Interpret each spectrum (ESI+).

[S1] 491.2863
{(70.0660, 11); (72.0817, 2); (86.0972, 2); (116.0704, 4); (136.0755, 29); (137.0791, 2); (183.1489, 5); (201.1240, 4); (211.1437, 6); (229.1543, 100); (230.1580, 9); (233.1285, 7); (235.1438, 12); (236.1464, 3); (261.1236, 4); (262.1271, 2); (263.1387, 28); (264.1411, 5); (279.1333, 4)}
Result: C25H39N4O6+; most likely C25H38N4O6 as [M+H]+. No structure assigned. A better scan would help confirm this. Estimated probability 0.92. RT = 2.7 min.
Annotated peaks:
263.1387 = C14H19N2O3+
235.1438 = C13H19N2O2+
233.1285 = C13H17N2O2+
229.1543 = C11H21N2O3+
211.1437 = C11H19N2O2+
201.1240 = C9H17N2O3+
183.1489 = C10H19N2O+
136.0755 = C8H10NO+
70.0660 = C4H8N+
Possible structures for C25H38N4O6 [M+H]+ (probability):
tyrosyl-l-valyl-l-prolyl-l-leucine, CC(C)CC(NC(=O)C1CCCN1C(=O)C(NC(=O)C(N)Cc1ccc(O)cc1)C(C)C)C(=O)O 0.13
CCC(C)C(NC(=O)C1CCCN1C(=O)C(NC(=O)C(N)Cc1ccc(O)cc1)C(C)C)C(=O)O (in silico) 0.04
something else 0.83

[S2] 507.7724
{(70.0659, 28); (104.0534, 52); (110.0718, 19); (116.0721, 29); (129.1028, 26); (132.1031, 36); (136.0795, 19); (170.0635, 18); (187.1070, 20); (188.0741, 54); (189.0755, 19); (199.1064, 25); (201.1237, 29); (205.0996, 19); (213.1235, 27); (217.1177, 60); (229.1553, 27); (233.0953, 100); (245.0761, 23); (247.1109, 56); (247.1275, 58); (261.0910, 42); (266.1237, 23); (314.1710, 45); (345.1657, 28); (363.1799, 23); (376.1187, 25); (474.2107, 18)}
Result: Fragments with one fitting formula: 129.1028 C6H13N2O+. No confident formula. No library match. RT = 2.3 min

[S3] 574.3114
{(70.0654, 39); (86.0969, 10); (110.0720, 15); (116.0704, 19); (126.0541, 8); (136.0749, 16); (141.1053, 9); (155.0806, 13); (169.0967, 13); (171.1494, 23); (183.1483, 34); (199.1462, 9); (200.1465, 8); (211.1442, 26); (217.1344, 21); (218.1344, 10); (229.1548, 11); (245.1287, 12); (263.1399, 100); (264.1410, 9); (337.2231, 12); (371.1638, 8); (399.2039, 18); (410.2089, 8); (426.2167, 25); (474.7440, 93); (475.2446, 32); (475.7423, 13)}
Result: Fragments with one fitting formula: 171.1494 C9H19N2O+, 116.0704 C5H10NO2+, 86.0969 C5H12N+, 70.0654 C4H8N+. Possible markers: 70.0654 (proline immonium). No confident formula. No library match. RT = 3.6 min

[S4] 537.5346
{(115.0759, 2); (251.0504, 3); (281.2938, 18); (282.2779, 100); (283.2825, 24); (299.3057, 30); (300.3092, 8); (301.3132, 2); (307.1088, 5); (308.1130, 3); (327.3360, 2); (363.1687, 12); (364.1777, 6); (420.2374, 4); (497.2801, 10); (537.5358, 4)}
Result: Tentatively N-[2-(hexadecanoylamino)ethyl]hexadecanamide, CCCCCCCCCCCCCCCC(=O)NCCNC(=O)CCCCCCCCCCCCCCC or a related isomer (C34H68N2O2, [M+H]+). A better scan would help confirm this. Estimated probability 0.66. RT = 10.5 min.
Annotated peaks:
537.5358 = C34H69N2O2+ precursor
299.3057 = C18H39N2O+
282.2779 = C18H36NO+
281.2938 = C18H37N2+
Possible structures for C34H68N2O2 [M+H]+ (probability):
N-[2-(hexadecanoylamino)ethyl]hexadecanamide, CCCCCCCCCCCCCCCC(=O)NCCNC(=O)CCCCCCCCCCCCCCC 0.66
something else 0.34

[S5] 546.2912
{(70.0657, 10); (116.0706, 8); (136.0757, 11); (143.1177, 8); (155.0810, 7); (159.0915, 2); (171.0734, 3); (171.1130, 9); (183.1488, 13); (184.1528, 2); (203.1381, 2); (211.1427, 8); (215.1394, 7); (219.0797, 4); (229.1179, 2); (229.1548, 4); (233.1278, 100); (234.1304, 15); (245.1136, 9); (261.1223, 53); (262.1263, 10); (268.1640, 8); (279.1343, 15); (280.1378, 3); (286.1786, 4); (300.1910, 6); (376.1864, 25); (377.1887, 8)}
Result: Tentatively CC(N)C(=O)NC(C(=O)N1CCCC1C(=O)NC(Cc1ccc(O)cc1)C(=O)N1CCCC1C(=O)O)C(C)C or a related isomer (C27H39N5O7, [M+H]+). Estimated probability 0.61. RT = 2.6 min.
Annotated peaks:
376.1864 = C19H26N3O5+ (C8H14N2O2 lost)
300.1910 = C14H26N3O4+
286.1786 = C18H24NO2+
279.1343 = C14H19N2O4+
268.1640 = C13H22N3O3+
261.1223 = C14H17N2O3+
245.1136 = C10H17N2O5+
233.1278 = C13H17N2O2+
215.1394 = C10H19N2O3+
183.1488 = C10H19N2O+
171.1130 = C8H15N2O2+
155.0810 = C7H11N2O2+
143.1177 = C7H15N2O+
136.0757 = C8H10NO+
116.0706 = C5H10NO2+
70.0657 = C4H8N+
Possible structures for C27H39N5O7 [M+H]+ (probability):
CC(N)C(=O)NC(C(=O)N1CCCC1C(=O)NC(Cc1ccc(O)cc1)C(=O)N1CCCC1C(=O)O)C(C)C 0.61
something else 0.39

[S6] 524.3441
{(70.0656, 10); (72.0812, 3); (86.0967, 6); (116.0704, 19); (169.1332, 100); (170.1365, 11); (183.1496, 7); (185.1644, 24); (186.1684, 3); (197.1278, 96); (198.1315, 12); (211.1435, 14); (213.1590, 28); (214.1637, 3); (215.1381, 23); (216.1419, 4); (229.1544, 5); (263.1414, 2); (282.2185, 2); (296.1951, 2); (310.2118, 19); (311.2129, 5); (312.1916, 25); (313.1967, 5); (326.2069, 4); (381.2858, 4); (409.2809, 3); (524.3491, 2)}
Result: Tentatively CC(C)CC(NC(=O)C(N)C(C)C)C(=O)N1CCCC1C(=O)NC(C(=O)N1CCCC1C(=O)O)C(C)C or a related isomer (C26H45N5O6, [M+H]+). Estimated probability 0.59. RT = 2.9 min.
Annotated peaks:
524.3491 = C26H46N5O6+ precursor
381.2858 = C20H37N4O3+ (C6H9NO3 lost)
312.1916 = C15H26N3O4+
310.2118 = C16H28N3O3+
229.1544 = C11H21N2O3+
215.1381 = C10H19N2O3+
213.1590 = C11H21N2O2+
211.1435 = C11H19N2O2+
197.1278 = C10H17N2O2+
185.1644 = C10H21N2O+
183.1496 = C10H19N2O+
169.1332 = C9H17N2O+
116.0704 = C5H10NO2+
86.0967 = C5H12N+
70.0656 = C4H8N+
Possible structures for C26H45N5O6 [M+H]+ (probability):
CC(C)CC(NC(=O)C(N)C(C)C)C(=O)N1CCCC1C(=O)NC(C(=O)N1CCCC1C(=O)O)C(C)C 0.59
CCC(C)C(NC(=O)C(N)C(C)C)C(=O)N1CCCC1C(=O)NC(C(=O)N1CCCC1C(=O)O)C(C)C (in silico) 0.03
something else 0.38

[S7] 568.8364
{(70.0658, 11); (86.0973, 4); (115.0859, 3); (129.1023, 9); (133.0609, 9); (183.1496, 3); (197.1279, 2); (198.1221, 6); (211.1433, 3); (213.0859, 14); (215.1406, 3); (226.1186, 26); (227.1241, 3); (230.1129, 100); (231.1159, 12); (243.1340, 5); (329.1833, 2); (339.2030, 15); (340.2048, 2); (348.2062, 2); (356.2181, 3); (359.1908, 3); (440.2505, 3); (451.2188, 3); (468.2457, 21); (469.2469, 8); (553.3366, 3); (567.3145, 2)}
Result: Fragments with one fitting formula: 129.1023 C6H13N2O+, 70.0658 C4H8N+. No confident formula. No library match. RT = 3.0 min

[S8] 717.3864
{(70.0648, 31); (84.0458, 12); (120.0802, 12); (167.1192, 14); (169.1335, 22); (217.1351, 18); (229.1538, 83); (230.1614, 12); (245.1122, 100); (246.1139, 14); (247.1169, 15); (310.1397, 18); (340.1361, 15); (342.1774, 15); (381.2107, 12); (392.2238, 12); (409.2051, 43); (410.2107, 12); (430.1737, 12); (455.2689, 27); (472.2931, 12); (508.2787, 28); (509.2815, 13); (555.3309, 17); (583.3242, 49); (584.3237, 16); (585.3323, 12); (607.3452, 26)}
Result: Fragments with one fitting formula: 169.1335 C9H17N2O+, 120.0802 C8H10N+, 70.0648 C4H8N+. Possible markers: 70.0648 (proline immonium). No confident formula. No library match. RT = 4.2 min

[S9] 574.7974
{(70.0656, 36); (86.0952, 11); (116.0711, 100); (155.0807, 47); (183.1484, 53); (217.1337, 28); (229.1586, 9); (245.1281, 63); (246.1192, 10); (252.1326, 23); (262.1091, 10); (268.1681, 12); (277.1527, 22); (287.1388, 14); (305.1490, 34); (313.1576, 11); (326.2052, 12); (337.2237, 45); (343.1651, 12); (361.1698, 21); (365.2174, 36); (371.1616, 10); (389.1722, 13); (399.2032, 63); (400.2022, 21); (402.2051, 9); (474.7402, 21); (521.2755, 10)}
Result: Fragments with one fitting formula: 116.0711 C5H10NO2+, 70.0656 C4H8N+. Possible markers: 70.0656 (proline immonium). No confident formula. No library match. RT = 4.0 min

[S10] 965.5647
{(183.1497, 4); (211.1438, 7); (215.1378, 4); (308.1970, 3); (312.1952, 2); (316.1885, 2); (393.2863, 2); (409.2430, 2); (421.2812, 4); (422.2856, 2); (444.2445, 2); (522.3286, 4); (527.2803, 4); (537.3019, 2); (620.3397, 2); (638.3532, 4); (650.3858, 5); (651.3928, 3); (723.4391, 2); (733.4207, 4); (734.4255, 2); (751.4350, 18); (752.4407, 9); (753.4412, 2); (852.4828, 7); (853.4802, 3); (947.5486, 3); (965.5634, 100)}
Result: C45H77N10O13+; most likely C45H76N10O13 as [M+H]+. No structure assigned. Estimated probability 0.84. RT = 3.1 min.
Annotated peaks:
965.5634 = C45H77N10O13+ precursor
393.2863 = C21H37N4O3+
312.1952 = C20H26NO2+
308.1970 = C16H26N3O3+
215.1378 = C10H19N2O3+
211.1438 = C11H19N2O2+
183.1497 = C10H19N2O+
Possible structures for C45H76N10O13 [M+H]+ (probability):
CCC(C)C(N)C(=O)N1CCCC1C(=O)N1CCCC1C(=O)NC(CC(C)C)C(=O)NC(C(=O)NC(CCC(N)=O)C(=O)NC(C(=O)N1CCCC1C(=O)NC(C(=O)O)C(C)C)C(C)O)C(C)O 0.51
something else 0.49

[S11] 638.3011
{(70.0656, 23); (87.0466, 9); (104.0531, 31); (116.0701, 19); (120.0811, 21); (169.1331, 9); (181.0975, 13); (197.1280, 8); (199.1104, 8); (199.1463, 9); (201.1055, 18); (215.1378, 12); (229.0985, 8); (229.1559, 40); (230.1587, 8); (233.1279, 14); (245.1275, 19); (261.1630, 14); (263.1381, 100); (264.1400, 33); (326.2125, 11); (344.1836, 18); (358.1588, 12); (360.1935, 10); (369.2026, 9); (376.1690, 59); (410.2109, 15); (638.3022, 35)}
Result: Fragments with one fitting formula: 120.0811 C8H10N+, 116.0701 C5H10NO2+, 70.0656 C4H8N+. Possible markers: 120.0811 (phenylalanine immonium), 70.0656 (proline immonium). No confident formula. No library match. RT = 3.9 min

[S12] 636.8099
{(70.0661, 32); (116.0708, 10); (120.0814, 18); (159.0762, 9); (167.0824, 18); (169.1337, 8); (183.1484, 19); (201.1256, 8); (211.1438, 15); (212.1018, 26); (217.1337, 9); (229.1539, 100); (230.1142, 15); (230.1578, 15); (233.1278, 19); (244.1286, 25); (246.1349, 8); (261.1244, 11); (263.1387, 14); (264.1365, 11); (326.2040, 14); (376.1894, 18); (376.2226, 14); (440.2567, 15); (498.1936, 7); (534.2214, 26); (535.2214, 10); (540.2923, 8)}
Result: Fragments with one fitting formula: 169.1337 C9H17N2O+, 159.0762 C6H11N2O3+, 120.0814 C8H10N+, 116.0708 C5H10NO2+. Possible markers: 120.0814 (phenylalanine immonium). No confident formula. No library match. RT = 3.6 min

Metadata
Mass spectrometer: impact
Medium: LB
Time: 72 h
Run type: medium control
Setting: static 24-well plate, 37 C
Title: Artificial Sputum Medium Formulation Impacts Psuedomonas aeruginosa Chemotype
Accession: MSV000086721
